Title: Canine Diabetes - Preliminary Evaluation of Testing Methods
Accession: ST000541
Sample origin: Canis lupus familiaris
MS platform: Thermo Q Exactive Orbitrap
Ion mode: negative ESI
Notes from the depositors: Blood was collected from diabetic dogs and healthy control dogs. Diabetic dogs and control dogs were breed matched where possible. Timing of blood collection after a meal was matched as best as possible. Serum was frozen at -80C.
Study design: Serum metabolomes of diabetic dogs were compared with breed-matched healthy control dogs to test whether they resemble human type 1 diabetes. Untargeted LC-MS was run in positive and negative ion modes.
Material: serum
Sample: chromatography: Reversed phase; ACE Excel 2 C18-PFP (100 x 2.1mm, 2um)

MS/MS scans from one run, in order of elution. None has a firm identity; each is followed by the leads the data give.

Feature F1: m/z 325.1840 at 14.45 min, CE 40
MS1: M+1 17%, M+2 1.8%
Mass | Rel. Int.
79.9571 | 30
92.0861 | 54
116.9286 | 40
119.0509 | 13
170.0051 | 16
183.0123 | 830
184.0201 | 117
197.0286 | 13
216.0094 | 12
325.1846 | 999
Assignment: [M-H]- of C18H30O3S; a weak lead is 4-dodecan-6-ylbenzenesulfonic acid, CCCCCCC(CCCCC)c1ccc(S(=O)(=O)O)cc1 or something close to it. Likely class: Benzene and substituted derivatives. Confidence 0.52.
Possible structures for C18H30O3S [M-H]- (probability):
4-dodecan-3-ylbenzenesulfonic acid, CCCCCCCCCC(CC)c1ccc(S(=O)(=O)O)cc1, p=30%
4-dodecan-2-ylbenzenesulfonic acid, CCCCCCCCCCC(C)c1ccc(S(=O)(=O)O)cc1, p=9%
4-dodecan-6-ylbenzenesulfonic acid, CCCCCCC(CCCCC)c1ccc(S(=O)(=O)O)cc1, p=3%
4-(4,6,8-trimethylnonan-3-yl)benzenesulfonic acid, CCC(c1ccc(S(=O)(=O)O)cc1)C(C)CC(C)CC(C)C, p=3%
other, p=55%
Assigned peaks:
183.0123 C8H7O3S-
184.0201 C8H8O3S-•
325.1846 C18H29O3S- precursor

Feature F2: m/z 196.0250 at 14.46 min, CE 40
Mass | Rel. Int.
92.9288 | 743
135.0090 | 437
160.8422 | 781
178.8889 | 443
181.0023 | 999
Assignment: Likely formula C8H7NO5 ([M-H]-, ion C8H6NO5-). The spectrum may be mixed.

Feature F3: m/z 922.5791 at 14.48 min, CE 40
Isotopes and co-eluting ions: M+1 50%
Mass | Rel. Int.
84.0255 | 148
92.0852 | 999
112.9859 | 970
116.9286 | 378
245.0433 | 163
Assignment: Best ion formula, uncertain: C48H86NNaO12P-. This ion alone may not settle the call. Much of the strong signal is not assigned to this ion.

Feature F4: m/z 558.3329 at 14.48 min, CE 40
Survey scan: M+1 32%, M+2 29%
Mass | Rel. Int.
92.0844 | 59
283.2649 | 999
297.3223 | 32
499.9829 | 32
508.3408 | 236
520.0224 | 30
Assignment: Probably LPC 18:0, C26H54NO7P, as [M+Cl]-. This scan alone may not settle the call. Confidence 0.80.
Assigned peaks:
283.2649 C18H35O2-

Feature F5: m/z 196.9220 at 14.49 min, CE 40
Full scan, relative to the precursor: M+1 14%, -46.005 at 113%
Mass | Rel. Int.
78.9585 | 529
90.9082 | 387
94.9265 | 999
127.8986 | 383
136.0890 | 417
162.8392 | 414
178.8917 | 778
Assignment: Reads as inorganic or metal-containing ion. Confidence 0.80.

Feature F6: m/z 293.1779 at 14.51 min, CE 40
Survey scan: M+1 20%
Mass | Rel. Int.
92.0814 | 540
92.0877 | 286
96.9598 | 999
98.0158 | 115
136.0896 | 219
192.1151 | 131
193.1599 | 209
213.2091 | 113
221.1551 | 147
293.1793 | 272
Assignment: Best ion formula, uncertain: C14H29O4S-. Confidence 0.65.
Possible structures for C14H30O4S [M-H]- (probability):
sodium-tetradecyl-sulfate, CCCCC(CC)CCC(CC(C)C)OS(=O)(=O)O, p=23%
Myristyl sulfate, CCCCCCCCCCCCCCOS(=O)(=O)O, p=13%
other, p=64%
Assigned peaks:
96.9598 HO4S-
136.0896 C9H12O-•
193.1599 C13H21O-
221.1551 C14H21O2- (loss of H8O2S)
293.1793 C14H29O4S- precursor

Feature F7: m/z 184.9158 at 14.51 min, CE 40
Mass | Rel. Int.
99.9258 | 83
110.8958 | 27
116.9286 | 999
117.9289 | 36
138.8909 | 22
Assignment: Reads as inorganic or metal-containing ion. Confidence 0.80.

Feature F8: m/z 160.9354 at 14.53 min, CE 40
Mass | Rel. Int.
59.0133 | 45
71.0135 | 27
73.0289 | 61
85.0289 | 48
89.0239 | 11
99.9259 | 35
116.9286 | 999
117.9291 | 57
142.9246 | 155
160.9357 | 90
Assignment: Reads as inorganic or metal-containing ion. Confidence 0.80.

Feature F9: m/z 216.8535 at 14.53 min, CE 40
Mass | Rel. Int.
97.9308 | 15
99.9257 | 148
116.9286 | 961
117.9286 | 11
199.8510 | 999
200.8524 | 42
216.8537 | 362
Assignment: Reads as inorganic or metal-containing ion. Confidence 0.80.

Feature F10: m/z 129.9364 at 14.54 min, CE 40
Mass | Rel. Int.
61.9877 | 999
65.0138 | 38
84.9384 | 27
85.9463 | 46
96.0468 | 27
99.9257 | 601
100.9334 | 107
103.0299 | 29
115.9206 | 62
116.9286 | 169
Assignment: Reads as inorganic or metal-containing ion. Confidence 0.80.

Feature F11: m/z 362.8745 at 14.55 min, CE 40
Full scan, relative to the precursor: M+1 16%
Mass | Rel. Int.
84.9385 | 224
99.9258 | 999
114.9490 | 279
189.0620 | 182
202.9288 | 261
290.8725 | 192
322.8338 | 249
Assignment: Reads as inorganic or metal-containing ion. Confidence 0.80.

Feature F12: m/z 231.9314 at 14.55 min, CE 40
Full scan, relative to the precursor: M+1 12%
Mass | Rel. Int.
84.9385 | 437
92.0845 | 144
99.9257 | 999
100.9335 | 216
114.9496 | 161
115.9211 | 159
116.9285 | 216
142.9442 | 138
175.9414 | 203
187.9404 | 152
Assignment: Reads as inorganic or metal-containing ion. Confidence 0.80.

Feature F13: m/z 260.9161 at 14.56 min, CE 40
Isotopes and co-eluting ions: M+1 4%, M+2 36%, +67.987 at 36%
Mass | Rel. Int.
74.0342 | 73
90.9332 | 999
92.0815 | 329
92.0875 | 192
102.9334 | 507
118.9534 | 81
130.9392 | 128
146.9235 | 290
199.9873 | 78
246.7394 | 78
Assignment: Reads as inorganic or metal-containing ion. Confidence 0.80.

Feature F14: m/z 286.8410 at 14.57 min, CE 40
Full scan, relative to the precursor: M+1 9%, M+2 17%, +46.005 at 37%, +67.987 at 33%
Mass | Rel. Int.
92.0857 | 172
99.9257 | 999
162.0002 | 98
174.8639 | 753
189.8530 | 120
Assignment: Reads as inorganic or metal-containing ion. Confidence 0.80.

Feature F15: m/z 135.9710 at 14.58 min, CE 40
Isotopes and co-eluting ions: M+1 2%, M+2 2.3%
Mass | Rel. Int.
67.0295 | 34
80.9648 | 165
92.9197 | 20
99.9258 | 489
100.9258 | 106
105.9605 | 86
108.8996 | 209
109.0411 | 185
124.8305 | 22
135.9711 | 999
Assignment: Likely formula C2H3NO4S ([M-H]-, ion C2H2NO4S-).

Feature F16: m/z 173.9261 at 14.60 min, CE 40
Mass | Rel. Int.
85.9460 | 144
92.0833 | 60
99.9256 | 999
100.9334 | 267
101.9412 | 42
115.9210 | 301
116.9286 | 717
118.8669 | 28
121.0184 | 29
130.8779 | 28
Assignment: Reads as inorganic or metal-containing ion. Confidence 0.80.

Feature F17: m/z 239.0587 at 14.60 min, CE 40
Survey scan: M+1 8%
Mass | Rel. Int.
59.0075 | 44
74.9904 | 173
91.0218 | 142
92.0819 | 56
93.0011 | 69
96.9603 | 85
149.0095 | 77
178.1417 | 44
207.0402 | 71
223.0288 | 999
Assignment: Formula candidates: C8H15O6S- (38% of fragment height).

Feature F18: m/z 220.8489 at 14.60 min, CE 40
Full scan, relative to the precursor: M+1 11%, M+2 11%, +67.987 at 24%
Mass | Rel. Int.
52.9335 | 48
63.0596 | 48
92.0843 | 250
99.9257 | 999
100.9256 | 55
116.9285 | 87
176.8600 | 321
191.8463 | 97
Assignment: Reads as inorganic or metal-containing ion. Confidence 0.80.

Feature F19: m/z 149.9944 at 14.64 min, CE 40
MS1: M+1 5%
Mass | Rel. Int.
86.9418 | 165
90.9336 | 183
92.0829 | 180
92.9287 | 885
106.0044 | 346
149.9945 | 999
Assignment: Reads as inorganic or metal-containing ion. This scan alone may not settle the call. Confidence 0.78.

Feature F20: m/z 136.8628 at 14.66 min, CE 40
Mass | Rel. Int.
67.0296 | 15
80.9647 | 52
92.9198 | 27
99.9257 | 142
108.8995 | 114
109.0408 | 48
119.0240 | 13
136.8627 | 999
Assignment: Reads as inorganic or metal-containing ion. Confidence 0.80. The spectrum may be mixed.

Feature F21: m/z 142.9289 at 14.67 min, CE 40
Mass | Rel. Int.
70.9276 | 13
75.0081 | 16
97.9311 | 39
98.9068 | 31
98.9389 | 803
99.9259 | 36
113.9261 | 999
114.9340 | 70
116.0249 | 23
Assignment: Reads as inorganic or metal-containing ion. Confidence 0.80.

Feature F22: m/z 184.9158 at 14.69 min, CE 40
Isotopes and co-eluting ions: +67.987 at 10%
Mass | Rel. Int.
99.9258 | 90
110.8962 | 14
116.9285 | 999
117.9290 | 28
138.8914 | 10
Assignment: Reads as inorganic or metal-containing ion. Confidence 0.80.

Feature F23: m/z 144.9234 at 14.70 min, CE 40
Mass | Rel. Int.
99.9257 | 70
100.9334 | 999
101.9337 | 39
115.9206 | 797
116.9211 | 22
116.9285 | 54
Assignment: Reads as inorganic or metal-containing ion. Confidence 0.80.

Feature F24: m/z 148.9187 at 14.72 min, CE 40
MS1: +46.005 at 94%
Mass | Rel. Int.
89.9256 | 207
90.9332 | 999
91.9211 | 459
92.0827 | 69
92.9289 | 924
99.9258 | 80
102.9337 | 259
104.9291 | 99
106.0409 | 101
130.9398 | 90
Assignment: Reads as inorganic or metal-containing ion. Confidence 0.80.

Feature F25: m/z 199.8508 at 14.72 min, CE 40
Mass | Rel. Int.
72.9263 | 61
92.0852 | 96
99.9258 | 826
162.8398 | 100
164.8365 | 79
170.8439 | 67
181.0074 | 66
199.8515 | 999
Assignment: Reads as inorganic or metal-containing ion. This scan alone may not settle the call. Confidence 0.78.

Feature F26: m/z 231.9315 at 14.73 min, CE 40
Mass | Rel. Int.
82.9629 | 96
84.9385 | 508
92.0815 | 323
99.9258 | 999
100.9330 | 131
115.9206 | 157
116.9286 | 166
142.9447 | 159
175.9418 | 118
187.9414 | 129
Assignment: Reads as inorganic or metal-containing ion. Confidence 0.80.

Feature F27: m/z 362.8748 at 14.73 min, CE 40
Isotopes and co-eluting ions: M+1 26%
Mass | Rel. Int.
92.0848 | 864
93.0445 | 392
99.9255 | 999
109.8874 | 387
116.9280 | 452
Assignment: Reads as inorganic or metal-containing ion. This scan alone may not settle the call. Confidence 0.78.

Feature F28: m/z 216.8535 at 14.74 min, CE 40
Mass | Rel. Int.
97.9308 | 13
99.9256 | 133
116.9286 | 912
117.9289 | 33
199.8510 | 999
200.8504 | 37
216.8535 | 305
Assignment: Reads as inorganic or metal-containing ion. Confidence 0.80.

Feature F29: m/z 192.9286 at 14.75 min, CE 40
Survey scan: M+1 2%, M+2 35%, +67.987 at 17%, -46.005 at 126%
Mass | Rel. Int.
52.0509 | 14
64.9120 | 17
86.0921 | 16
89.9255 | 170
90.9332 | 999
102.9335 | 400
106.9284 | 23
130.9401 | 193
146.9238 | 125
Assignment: Reads as inorganic or metal-containing ion. Confidence 0.80.

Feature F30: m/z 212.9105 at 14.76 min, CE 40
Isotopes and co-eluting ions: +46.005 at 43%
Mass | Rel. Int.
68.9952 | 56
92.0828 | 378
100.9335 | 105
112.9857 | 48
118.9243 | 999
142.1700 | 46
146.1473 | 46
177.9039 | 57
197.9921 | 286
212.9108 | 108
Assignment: Reads as inorganic or metal-containing ion. Confidence 0.80.
